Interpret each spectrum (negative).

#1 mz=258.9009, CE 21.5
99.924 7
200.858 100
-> Reads as inorganic or metal-containing ion. A better scan would help confirm this. Estimated probability 0.78. RT 95 s.

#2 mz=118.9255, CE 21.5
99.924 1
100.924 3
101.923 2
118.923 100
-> Reads as inorganic or metal-containing ion. Estimated probability 0.80. RT 96 s.

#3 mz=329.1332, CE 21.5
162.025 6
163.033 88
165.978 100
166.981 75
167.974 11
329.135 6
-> Ion formula probably C18H21N2O2S-. Much of the strong signal is not assigned to this ion. The spectrum may be mixed. RT 96 s.

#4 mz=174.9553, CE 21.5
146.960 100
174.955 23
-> Reads as inorganic or metal-containing ion. Estimated probability 0.80. RT 97 s.

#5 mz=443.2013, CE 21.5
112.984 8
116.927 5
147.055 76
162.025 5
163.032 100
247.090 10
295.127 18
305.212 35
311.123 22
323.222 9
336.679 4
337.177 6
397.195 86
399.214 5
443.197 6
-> Ion formula probably C24H31N2O4S-. RT 97 s.

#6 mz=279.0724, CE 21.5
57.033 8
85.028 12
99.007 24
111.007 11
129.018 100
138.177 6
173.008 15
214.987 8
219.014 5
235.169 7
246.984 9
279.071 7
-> Ion formula C10H15O9-; adduct and structure open. RT 97 s.

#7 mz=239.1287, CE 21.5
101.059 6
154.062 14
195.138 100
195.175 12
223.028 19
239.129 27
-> Likely formula C13H20O4 ([M-H]-, ion C13H19O4-). A better scan would help confirm this. Estimated probability 0.78. The spectrum may be mixed. RT 97 s.
Assigned peaks: 239.129: C13H19O4- (precursor); 195.138: C12H19O2- (loss of CO2)

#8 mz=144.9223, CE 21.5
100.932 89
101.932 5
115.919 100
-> Reads as inorganic or metal-containing ion. Estimated probability 0.80. RT 98 s.

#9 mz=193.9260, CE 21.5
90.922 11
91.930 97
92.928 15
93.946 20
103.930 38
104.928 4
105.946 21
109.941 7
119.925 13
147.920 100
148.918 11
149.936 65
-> Reads as inorganic or metal-containing ion. Estimated probability 0.80. RT 98 s.

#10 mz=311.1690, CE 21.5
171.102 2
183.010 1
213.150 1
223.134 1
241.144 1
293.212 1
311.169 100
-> Ion formula probably C17H27O3S-. A better scan would help confirm this. Estimated probability 0.86. RT 98 s.
Assigned peaks: 311.169: C17H27O3S- (precursor); 223.134: C13H19O3- (loss of C4H8S); 213.150: C12H21O3- (loss of C5H6S); 171.102: C9H15O3-

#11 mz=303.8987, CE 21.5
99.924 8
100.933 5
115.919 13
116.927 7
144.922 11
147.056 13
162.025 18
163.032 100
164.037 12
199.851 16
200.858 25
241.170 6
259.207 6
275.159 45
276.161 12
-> Reads as inorganic or metal-containing ion. Estimated probability 0.80. RT 99 s.

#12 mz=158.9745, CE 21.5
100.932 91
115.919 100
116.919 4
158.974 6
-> Reads as inorganic or metal-containing ion. Estimated probability 0.80. RT 100 s.

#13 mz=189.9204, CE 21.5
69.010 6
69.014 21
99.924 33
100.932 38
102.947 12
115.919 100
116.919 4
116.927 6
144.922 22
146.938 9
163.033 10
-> Reads as inorganic or metal-containing ion. Estimated probability 0.80. RT 100 s.

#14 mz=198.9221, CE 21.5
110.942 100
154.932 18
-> Reads as inorganic or metal-containing ion. Estimated probability 0.80. RT 100 s.

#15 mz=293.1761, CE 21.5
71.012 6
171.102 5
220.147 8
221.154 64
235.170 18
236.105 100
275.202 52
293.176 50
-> Likely formula C17H26O4 ([M-H]-, ion C17H25O4-). Class: Prenol lipids. Estimated probability 0.86. The spectrum may be mixed. RT 100 s.
Assigned peaks: 293.176: C17H25O4- (precursor); 236.105: C13H16O4-•; 235.170: C15H23O2- (loss of C2H2O2); 221.154: C14H21O2- (loss of C3H4O2); 171.102: C9H15O3-

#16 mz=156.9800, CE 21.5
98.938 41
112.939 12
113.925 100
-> Reads as inorganic or metal-containing ion. Estimated probability 0.80. RT 100 s.

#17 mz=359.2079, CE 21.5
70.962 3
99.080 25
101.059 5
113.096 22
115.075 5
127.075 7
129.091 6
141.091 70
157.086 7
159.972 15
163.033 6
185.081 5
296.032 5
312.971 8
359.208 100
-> Ion formula probably C18H31O7-. RT 100 s.

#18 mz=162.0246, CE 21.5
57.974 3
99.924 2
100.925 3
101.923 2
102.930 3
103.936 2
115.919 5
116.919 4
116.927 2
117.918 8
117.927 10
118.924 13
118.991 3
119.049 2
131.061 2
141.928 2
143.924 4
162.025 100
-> Reads as inorganic or metal-containing ion. Estimated probability 0.80. RT 100 s.

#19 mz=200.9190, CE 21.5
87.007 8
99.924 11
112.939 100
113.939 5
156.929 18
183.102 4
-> Reads as inorganic or metal-containing ion. Estimated probability 0.80. RT 101 s.

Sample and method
Organism or sample type: Solanum lycopersicum
MS platform: Thermo Q Exactive Plus Orbitrap
Study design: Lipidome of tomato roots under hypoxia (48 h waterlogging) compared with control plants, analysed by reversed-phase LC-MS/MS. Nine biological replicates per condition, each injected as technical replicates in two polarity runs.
Strain: Moneymaker
Extract: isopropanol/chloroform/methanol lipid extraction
Treatment: control (no waterlogging)
Material: roots
Method: C30 reversed phase, negative mode
Title: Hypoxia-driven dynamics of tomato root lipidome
